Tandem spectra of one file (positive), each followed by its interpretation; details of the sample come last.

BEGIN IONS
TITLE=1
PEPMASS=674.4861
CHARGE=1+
57.070 228 C4H9+
67.055 206 C5H7+
71.086 166 C5H11+
81.070 272 C6H9+
83.086 297 C6H11+
87.044 172 C4H7O2+
93.070 172 C7H9+
95.086 378 C7H11+
97.065 174 C6H9O+
97.101 526 C7H13+
107.086 207 C8H11+
109.101 189 C8H13+
123.081 160
125.096 742
139.076 327 C8H11O2+
189.112 568 C9H17O4+
227.128 999 C12H19O4+
313.273 186 C19H37O3+
397.223 288
415.233 194 C21H35O8+
469.353 320 C27H49O6+
483.370 185 C28H51O6+
END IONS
Ion formula probably C36H68NO10+. Eluted at 5.8 min.

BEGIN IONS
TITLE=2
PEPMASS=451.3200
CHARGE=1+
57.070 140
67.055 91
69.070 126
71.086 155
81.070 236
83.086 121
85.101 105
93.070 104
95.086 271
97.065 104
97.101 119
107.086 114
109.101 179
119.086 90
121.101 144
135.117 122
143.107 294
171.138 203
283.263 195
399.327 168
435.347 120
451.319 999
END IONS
Candidate ion formulas, none certain: C30H43O3+ (score 0.82, explains 96%). If C30H43O3+: assigned ions: 283.263 C18H35O2+, 171.138 C10H19O2+, 143.107 C8H15O2+, 135.117 C10H15+, 119.086 C9H11+, 109.101 C8H13+, 107.086 C8H11+, 97.101 C7H13+, 97.065 C6H9O+, 95.086 C7H11+, 93.070 C7H9+, 85.101 C6H13+, 83.086 C6H11+, 81.070 C6H9+, 71.086 C5H11+, 69.070 C5H9+, 67.055 C5H7+, 57.070 C4H9+. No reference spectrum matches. Eluted at 5.8 min.

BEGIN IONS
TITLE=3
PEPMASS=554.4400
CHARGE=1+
57.070 444 C4H9+
69.070 285 C5H9+
71.086 424 C5H11+
73.029 462 C3H5O2+
81.070 425 C6H9+
83.086 415 C6H11+
85.065 267 C5H9O+
85.101 265 C6H13+
89.060 873
95.086 448 C7H11+
97.101 425 C7H13+
99.044 780 C5H7O2+
101.060 288 C5H9O2+
109.101 275 C8H13+
111.117 238 C8H15+
133.086 515
133.101 445
175.112 315 C12H15O+
193.122 456 C12H17O2+
211.133 420 C12H19O3+
327.290 999 C20H39O3+
355.070 254
END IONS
Likely formula C32H56O6 ([M+NH4]+, ion C32H60NO6+). A better scan would help confirm this. Confidence 0.80. Eluted at 5.8 min.

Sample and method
Species: Homo sapiens
Instrument: Q Exactive
Run details: material: nasal cavity; extract: ethanol-water (9:1); clinical group: healthy; method: C18 positive ESI, Q Exactive
Data set: Amerindians UrbanizationGradient
Repository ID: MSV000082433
